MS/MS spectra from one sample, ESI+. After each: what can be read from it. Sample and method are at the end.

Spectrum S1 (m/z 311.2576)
# LARGE (above 20% of base peak)
311.258 [precursor] / 69.071 [C5H9+] / 95.086 [C7H11+] / 81.070 [C6H9+] / 293.211 / 83.086 [C6H11+] / 121.101 [C9H13+ loss of C10H22O3] / 57.071 [C4H9+] / 109.101 [C8H13+] / 97.102 [C7H13+] / 135.117 [C10H15+ loss of C9H20O3]
# SMALL (below 20%)
67.055 [C5H7+] / 107.086 [C8H11+] / 55.055 [C4H7+] / 93.070 [C7H9+] / 123.117 [C9H15+ loss of C10H20O3] / 275.200 / 149.132 [C11H17+ loss of C8H18O3] / 97.065 [C6H9O+] / 57.034 [C3H5O+] / 279.195 / 71.086 [C5H11+]
Interpretation: Tentatively the lipid MG 16:1 (C19H36O4, [M+H-H2O]+). Observed at 9.2 min.

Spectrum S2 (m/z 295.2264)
# LARGE (above 20% of base peak)
263.164 / 277.216 [C18H29O2+ loss of H2O] / 295.227 [precursor] / 149.132 [C11H17+ loss of C7H14O3] / 109.101 [C8H13+ loss of C10H18O3] / 95.086 [C7H11+] / 235.169 [C15H23O2+ loss of C3H8O] / 69.071 [C5H9+] / 107.086 [C8H11+ loss of C10H20O3] / 121.101 [C9H13+ loss of C9H18O3] / 81.070 [C6H9+] / 137.096 [C9H13O+ loss of C9H18O2] / 57.071 [C4H9+] / 123.117 [C9H15+ loss of C9H16O3] / 83.086 [C6H11+] / 151.112 [C10H15O+ loss of C8H16O2] / 135.117 [C10H15+ loss of C8H16O3] / 93.070 [C7H9+] / 133.101 [C10H13+ loss of C8H18O3] / 147.117 [C11H15+ loss of C7H16O3] / 67.055 [C5H7+] / 193.122 [C12H17O2+ loss of C6H14O]
Interpretation: Composition C18H31O3+; not identified further. Observed at 9.3 min.

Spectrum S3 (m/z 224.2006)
# LARGE (above 20% of base peak)
224.201 [precursor] / 138.128 [C9H16N+ loss of C5H10O]
# SMALL (below 20%)
200.972 / 121.101 [C9H13+ loss of C5H13NO] / 155.975 / 86.097 [C5H12N+ loss of C9H14O] / 177.956 / 156.982 / 95.086 / 93.070 / 69.070 / 82.066 / 174.993 / 137.964 / 153.959
Interpretation: C14H26NO+; most likely C14H25NO as [M+H]+. No structure assigned. Observed at 9.5 min.

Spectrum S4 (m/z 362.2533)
# LARGE (above 20% of base peak)
189.112 [C9H17O4+ loss of C9H19NO2] / 203.128 [C10H19O4+ loss of C8H17NO2] / 111.081 [C7H11O+] / 143.070 [C7H11O3+] / 83.086 [C6H11+] / 175.096 [C8H15O4+ loss of C10H21NO2] / 125.096 [C8H13O+] / 157.086 [C8H13O3+] / 129.091 [C7H13O2+] / 143.107 [C8H15O2+] / 331.211 / 69.071 [C5H9+]
# SMALL (below 20%)
97.102 [C7H13+] / 139.075 [C8H11O2+] / 139.112 [C9H15O+] / 125.060 [C7H9O2+] / 217.143 [C11H21O4+ loss of C7H15NO2] / 121.101 [C9H13+] / 67.961 / 153.091 [C9H13O2+] / 321.203 / 157.122 [C9H17O2+]
Interpretation: C18H36NO6+; most likely C18H32O6 as [M+NH4]+. No structure assigned. Observed at 9.6 min.

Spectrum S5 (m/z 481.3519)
# LARGE (above 20% of base peak)
481.352 [precursor] / 125.096 [C8H13O+] / 97.102 [C7H13+] / 189.112 [C9H17O4+] / 83.086 [C6H11+] / 81.070 [C6H9+] / 227.128 [C12H19O4+] / 69.071 [C5H9+] / 95.086 [C7H11+]
# SMALL (below 20%)
55.055 [C4H7+] / 107.086 [C8H11+] / 67.055 [C5H7+] / 109.101 [C8H13+] / 121.101 [C9H13+] / 135.117 [C10H15+] / 93.070 [C7H9+] / 79.055 [C6H7+] / 237.221 / 171.102 [C9H15O3+] / 123.117 [C9H15+] / 111.081 [C7H11O+] / 69.034 [C4H5O+]
Interpretation: Ion formula probably C28H49O6+. Observed at 9.6 min.

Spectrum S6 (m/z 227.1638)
# LARGE (above 20% of base peak)
149.132 [C11H17+ loss of C2H6O3] / 83.086 [C6H11+ loss of C7H12O3] / 69.071 [C5H9+ loss of C8H14O3] / 93.070 [C7H9+ loss of C6H14O3] / 81.070 [C6H9+ loss of C7H14O3] / 107.086 [C8H11+ loss of C5H12O3] / 167.143 [C11H19O+ loss of C2H4O2] / 97.065 [C6H9O+ loss of C7H14O2] / 67.055 [C5H7+ loss of C8H16O3] / 121.101 [C9H13+ loss of C4H10O3] / 95.086 [C7H11+ loss of C6H12O3]
# SMALL (below 20%)
111.081 [C7H11O+ loss of C6H12O2] / 159.117 [C12H15+ loss of CH8O3] / 55.055 [C4H7+ loss of C9H16O3] / 109.101 [C8H13+ loss of C5H10O3] / 135.117 [C10H15+ loss of C3H8O3] / 97.102 [C7H13+ loss of C6H10O3] / 79.055 [C6H7+ loss of C7H16O3] / 57.071 [C4H9+ loss of C9H14O3] / 71.050 [C4H7O+ loss of C9H16O2] / 177.127 [C12H17O+ loss of CH6O2] / 125.096 [C8H13O+ loss of C5H10O2]
Interpretation: C13H23O3+; most likely C13H22O3 as [M+H]+. No structure assigned. Class: Fatty Acyls. Observed at 9.7 min.

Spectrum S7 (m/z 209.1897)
# LARGE (above 20% of base peak)
209.190 [precursor] / 167.143 [C11H19O+ loss of C3H6]
# SMALL (below 20%)
153.127 [C10H17O+ loss of C4H8] / 111.081 [C7H11O+ loss of C7H14] / 95.086 [C7H11+ loss of C7H14O] / 135.117 [C10H15+ loss of C4H10O] / 125.096 [C8H13O+ loss of C6H12] / 83.050 [C5H7O+ loss of C9H18] / 109.101 [C8H13+ loss of C6H12O] / 69.071 [C5H9+ loss of C9H16O] / 97.065 [C6H9O+ loss of C8H16] / 81.070 [C6H9+ loss of C8H16O] / 149.132 [C11H17+ loss of C3H8O] / 117.960 / 107.086 [C8H11+ loss of C6H14O] / 191.179 [C14H23+ loss of H2O] / 83.086 [C6H11+ loss of C8H14O] / 121.101 [C9H13+ loss of C5H12O] / 57.071 [C4H9+ loss of C10H16O] / 93.070 [C7H9+ loss of C7H16O] / 139.112 [C9H15O+ loss of C5H10] / 111.117 [C8H15+ loss of C6H10O]
Interpretation: Composition C14H25O+; not identified further. Observed at 9.7 min.
Chance of each structure for C14H26O2 [M+H-H2O]+: 2,4,7,9-Tetramethyl-5-decyne-4,7-diol, CC(C)CC(C)(O)C#CC(C)(O)CC(C)C (30%); other (70%)

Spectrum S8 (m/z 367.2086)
# LARGE (above 20% of base peak)
367.208 [precursor]
# SMALL (below 20%)
81.070 [C6H9+] / 303.195 / 95.086 [C7H11+] / 109.101 [C8H13+] / 121.101 [C9H13+] / 317.211 / 119.086 [C9H11+] / 133.101 [C10H13+] / 107.086 [C8H11+] / 335.221 / 69.071 [C5H9+] / 89.035 / 95.050 [C6H7O+] / 135.117 [C10H15+] / 83.086 [C6H11+] / 97.101 [C7H13+] / 305.245 / 123.117 [C9H15+] / 57.071 [C4H9+] / 67.055 [C5H7+] / 151.111 [C10H15O+]
Interpretation: C18H32NaO6+; most likely C18H32O6 as [M+Na]+. No structure assigned. Observed at 9.8 min.

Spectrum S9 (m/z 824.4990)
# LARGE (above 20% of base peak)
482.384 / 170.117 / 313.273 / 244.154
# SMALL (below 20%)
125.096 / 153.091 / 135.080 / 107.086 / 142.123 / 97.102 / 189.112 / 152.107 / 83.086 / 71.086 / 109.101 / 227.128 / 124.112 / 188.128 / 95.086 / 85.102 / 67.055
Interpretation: C40H74NO16+; most likely C40H73NO16 as [M+H]+. No structure assigned. Observed at 9.8 min.

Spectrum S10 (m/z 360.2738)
# LARGE (above 20% of base peak)
265.216 / 95.086 [C7H11+] / 233.190 [C16H25O+ loss of C3H13NO4] / 215.179 [C16H23+ loss of C3H15NO5] / 81.070 [C6H9+] / 311.221 / 279.195 / 261.184 / 135.117 [C10H15+] / 109.101 [C8H13+] / 297.206
# SMALL (below 20%)
121.101 [C9H13+] / 67.055 [C5H7+] / 133.101 [C10H13+] / 151.112 [C10H15O+] / 235.205 [C16H27O+ loss of C3H11NO4] / 97.102 [C7H13+] / 123.117 [C9H15+] / 125.096 [C8H13O+] / 83.086 [C6H11+] / 251.200 [C16H27O2+ loss of C3H11NO3] / 149.132 [C11H17+]
Interpretation: C19H38NO5+; most likely C19H34O5 as [M+NH4]+. No structure assigned. Observed at 9.9 min.

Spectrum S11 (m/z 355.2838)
# LARGE (above 20% of base peak)
95.086 [C7H11+] / 81.070 [C6H9+] / 263.237 [C18H31O+ loss of C3H8O3] / 109.101 [C8H13+] / 245.226 [C18H29+ loss of C3H10O4] / 121.101 [C9H13+] / 337.273 / 123.117 [C9H15+] / 67.055 [C5H7+] / 91.058 / 69.071 [C5H9+] / 149.132 [C11H17+] / 97.102 [C7H13+] / 107.086 [C8H11+] / 135.117 [C10H15+] / 83.086 [C6H11+] / 285.009 / 133.101 [C10H13+] / 93.070 [C7H9+] / 163.148 [C12H19+ loss of C9H20O4] / 161.132 [C12H17+ loss of C9H22O4] / 119.086 [C9H11+]
Interpretation: C21H39O4+; most likely C21H38O4 as [M+H]+. No structure assigned. Observed at 9.9 min.

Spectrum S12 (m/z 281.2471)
# LARGE (above 20% of base peak)
263.200 / 95.086 [C7H11+ loss of C11H22O2] / 69.071 [C5H9+] / 83.086 [C6H11+ loss of C12H22O2] / 81.070 [C6H9+] / 249.185 / 97.102 [C7H13+ loss of C11H20O2] / 109.101 [C8H13+ loss of C10H20O2] / 57.071 [C4H9+] / 71.086 [C5H11+] / 133.101 [C10H13+ loss of C8H20O2] / 150.027 / 147.117 [C11H15+ loss of C7H18O2] / 119.086 [C9H11+ loss of C9H22O2] / 121.101 [C9H13+ loss of C9H20O2] / 123.117 [C9H15+ loss of C9H18O2] / 151.112 [C10H15O+ loss of C8H18O] / 67.055 [C5H7+] / 55.055 [C4H7+] / 107.086 [C8H11+ loss of C10H22O2] / 111.117 [C8H15+ loss of C10H18O2] / 135.117 [C10H15+ loss of C8H18O2]
Interpretation: Composition C18H33O2+; not identified further. Class: Fatty Acyls. Observed at 10.0 min.

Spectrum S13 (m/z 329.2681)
# LARGE (above 20% of base peak)
95.086 [C7H11+] / 125.096 [C8H13O+] / 57.071 [C4H9+] / 69.071 [C5H9+] / 279.232 [C18H31O2+ loss of CH6O2] / 81.070 [C6H9+] / 97.102 [C7H13+] / 121.101 [C9H13+] / 71.086 [C5H11+] / 203.128 [C10H19O4+ loss of C9H18] / 135.117 [C10H15+ loss of C9H22O4] / 67.055 [C5H7+] / 109.101 [C8H13+] / 127.112 [C8H15O+] / 107.086 [C8H11+] / 83.086 [C6H11+] / 99.081 [C6H11O+] / 93.070 [C7H9+] / 123.117 [C9H15+] / 219.210 [C16H27+ loss of C3H10O4] / 187.133 [C10H19O3+ loss of C9H18O] / 55.055 [C4H7+]
Interpretation: C19H37O4+; most likely C19H36O4 as [M+H]+. No structure assigned. Observed at 10.0 min.

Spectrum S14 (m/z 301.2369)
# LARGE (above 20% of base peak)
269.153 / 95.086 [C7H11+] / 81.070 [C6H9+] / 121.101 [C9H13+ loss of C8H20O4] / 109.101 [C8H13+ loss of C9H20O4] / 135.117 [C10H15+ loss of C7H18O4] / 251.200 [C16H27O2+ loss of CH6O2] / 205.195 [C15H25+ loss of C2H8O4] / 241.158 / 123.117 [C9H15+ loss of C8H18O4] / 69.071 [C5H9+] / 199.148 [C15H19+ loss of C2H14O4] / 245.138 / 159.117 [C12H15+ loss of C5H18O4] / 93.070 [C7H9+] / 133.101 [C10H13+ loss of C7H20O4] / 265.216 [C17H29O2+ loss of 2 H2O] / 107.086 [C8H11+ loss of C9H22O4] / 149.132 [C11H17+ loss of C6H16O4] / 223.148 / 163.112 [C11H15O+ loss of C6H18O3] / 215.179 [C16H23+ loss of CH10O4]
Interpretation: C17H33O4+; most likely C17H32O4 as [M+H]+. No structure assigned. Observed at 10.0 min.

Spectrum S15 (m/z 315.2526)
# LARGE (above 20% of base peak)
83.086 [C6H11+] / 95.086 [C7H11+] / 251.200 [C16H27O2+ loss of C2H8O2] / 123.081 [C8H11O+ loss of C10H24O3] / 115.112 [C7H15O+] / 109.101 [C8H13+] / 125.096 [C8H13O+ loss of C10H22O3] / 113.096 [C7H13O+] / 187.133 [C10H19O3+ loss of C8H16O] / 137.096 [C9H13O+ loss of C9H22O3] / 81.070 [C6H9+] / 155.106 [C9H15O2+ loss of C9H20O2] / 97.102 [C7H13+] / 85.102 [C6H13+] / 55.055 [C4H7+] / 71.086 [C5H11+] / 203.128 [C10H19O4+ loss of C8H16] / 99.081 [C6H11O+] / 141.091 [C8H13O2+ loss of C10H22O2] / 71.050 [C4H7O+] / 119.086 [C9H11+ loss of C9H24O4]
# SMALL (below 20%)
107.086 [C8H11+]
Interpretation: C18H35O4+; most likely C18H34O4 as [M+H]+. No structure assigned. Observed at 10.1 min.

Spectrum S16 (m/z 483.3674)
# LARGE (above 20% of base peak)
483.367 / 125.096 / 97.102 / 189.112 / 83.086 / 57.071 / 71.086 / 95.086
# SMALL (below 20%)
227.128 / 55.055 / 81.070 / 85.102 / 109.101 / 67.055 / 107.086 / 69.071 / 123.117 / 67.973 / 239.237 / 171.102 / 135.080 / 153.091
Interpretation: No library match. Formula: undetermined. Fragments with one fitting formula: 171.102 C9H15O3+, 135.080 C9H11O+, 125.096 C8H13O+, 123.117 C9H15+, 109.101 C8H13+, 107.086 C8H11+, 97.102 C7H13+, 95.086 C7H11+, 85.102 C6H13+, 83.086 C6H11+, 81.070 C6H9+. Observed at 10.2 min.

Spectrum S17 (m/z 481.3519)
# LARGE (above 20% of base peak)
481.352 [precursor] / 125.096 [C8H13O+] / 97.102 [C7H13+] / 189.112 [C9H17O4+] / 83.086 [C6H11+] / 81.070 [C6H9+] / 227.128 [C12H19O4+] / 55.055 [C4H7+] / 95.086 [C7H11+] / 67.055 [C5H7+]
# SMALL (below 20%)
69.071 [C5H9+] / 107.086 [C8H11+] / 121.101 [C9H13+] / 135.117 [C10H15+] / 109.101 [C8H13+] / 93.070 [C7H9+] / 79.055 [C6H7+] / 171.101 [C9H15O3+] / 237.221 [C16H29O+] / 123.117 [C9H15+] / 149.132 [C11H17+] / 135.080 [C9H11O+]
Interpretation: Ion formula probably C28H49O6+. Observed at 10.2 min.

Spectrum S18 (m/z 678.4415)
# LARGE (above 20% of base peak)
311.258 / 245.138 [C12H21O5+] / 481.352 [C28H49O6+ loss of C6H15NO6] / 227.128 [C12H19O4+] / 189.112 [C9H17O4+] / 125.096 [C8H13O+] / 97.102 [C7H13+]
# SMALL (below 20%)
83.086 [C6H11+] / 81.070 [C6H9+] / 171.101 [C9H15O3+] / 95.086 [C7H11+] / 107.086 [C8H11+] / 121.101 [C9H13+] / 69.071 [C5H9+] / 67.055 [C5H7+] / 89.060 [C4H9O2+] / 109.101 [C8H13+] / 484.463 / 55.055 [C4H7+] / 135.117 [C10H15+] / 93.070 [C7H9+] / 237.221 [C16H29O+]
Interpretation: C34H64NO12+; most likely C34H60O12 as [M+NH4]+. No structure assigned. Observed at 10.2 min.

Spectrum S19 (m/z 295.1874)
# LARGE (above 20% of base peak)
295.188 [precursor] / 277.216 / 57.071 [C4H9+] / 263.200 / 95.086 [C7H11+]
# SMALL (below 20%)
81.070 [C6H9+] / 69.071 [C5H9+] / 83.086 [C6H11+] / 249.221 / 109.101 [C8H13+ loss of C7H15NaO4] / 107.086 [C8H11+ loss of C7H17NaO4] / 97.102 [C7H13+ loss of C8H15NaO4] / 67.055 [C5H7+] / 133.101 [C10H13+ loss of C5H15NaO4] / 71.086 [C5H11+] / 135.117 [C10H15+ loss of C5H13NaO4] / 85.065 [C5H9O+] / 121.101 [C9H13+ loss of C6H15NaO4] / 93.070 [C7H9+] / 137.096 [C9H13O+ loss of C6H15NaO3] / 147.117 [C11H15+ loss of C4H13NaO4] / 123.117 [C9H15+ loss of C6H13NaO4]
Interpretation: Composition C15H28NaO4+; not identified further. Another ion of the same compound would help confirm this. Observed at 10.2 min.

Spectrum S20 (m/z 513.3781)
# LARGE (above 20% of base peak)
311.258 / 125.096 [C8H13O+] / 97.102 [C7H13+] / 259.154 [C13H23O5+] / 203.128 [C10H19O4+] / 495.368 [C29H51O6+ loss of H2O] / 83.086 [C6H11+] / 95.086 [C7H11+] / 81.070 [C6H9+] / 107.086 [C8H11+] / 109.101 [C8H13+] / 189.112 [C9H17O4+] / 67.055 [C5H7+] / 69.071 [C5H9+] / 55.055 [C4H7+]
# SMALL (below 20%)
121.101 [C9H13+] / 137.096 [C9H13O+] / 227.128 [C12H19O4+] / 57.071 [C4H9+] / 89.060 / 135.080 [C9H11O+] / 135.117 [C10H15+]
Interpretation: C29H53O7+; most likely C29H52O7 as [M+H]+. No structure assigned. Observed at 10.4 min.

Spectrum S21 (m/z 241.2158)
# LARGE (above 20% of base peak)
191.179 [C14H23+ loss of CH6O2] / 69.071 [C5H9+ loss of C10H20O2] / 209.190 [C14H25O+ loss of CH4O] / 135.117 / 97.102 [C7H13+ loss of C8H16O2] / 83.086 [C6H11+ loss of C9H18O2] / 95.086 [C7H11+ loss of C8H18O2] / 121.101 [C9H13+ loss of C6H16O2] / 109.101 [C8H13+ loss of C7H16O2] / 81.070 [C6H9+ loss of C9H20O2] / 57.071 [C4H9+ loss of C11H20O2] / 111.117 [C8H15+ loss of C7H14O2] / 149.132 / 241.215 [precursor] / 107.086 [C8H11+ loss of C7H18O2] / 97.065 [C6H9O+ loss of C9H20O] / 111.081 [C7H11O+ loss of C8H18O]
# SMALL (below 20%)
71.086 [C5H11+ loss of C10H18O2] / 55.055 [C4H7+ loss of C11H22O2] / 93.070 [C7H9+ loss of C8H20O2] / 123.117 [C9H15+ loss of C6H14O2] / 125.096 [C8H13O+ loss of C7H16O]
Interpretation: C15H29O2+; most likely C15H28O2 as [M+H]+. No structure assigned. Class: Fatty Acyls. Observed at 10.5 min.

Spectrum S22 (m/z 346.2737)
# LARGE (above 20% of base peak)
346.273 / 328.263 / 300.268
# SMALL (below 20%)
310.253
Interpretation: Composition C22H36NO2+; not identified further. Observed at 10.5 min.

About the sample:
Source given for the study: environmental samples
Instrument: QExactive+
Preparation in this study: Dried extracts redissolved in 50% aqueous methanol; C18 UHPLC, water/acetonitrile with 0.1% formic acid, 0.4 mL/min gradient; Q Exactive+ positive mode data-dependent MS/MS.
Treatment: DOM plus high algal extract (45 ug)
Material: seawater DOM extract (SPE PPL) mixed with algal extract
Project: DOM LCMS Interlab Ring Trial - Lab 9
Keywords: Interlab DOM LCMS ring trial
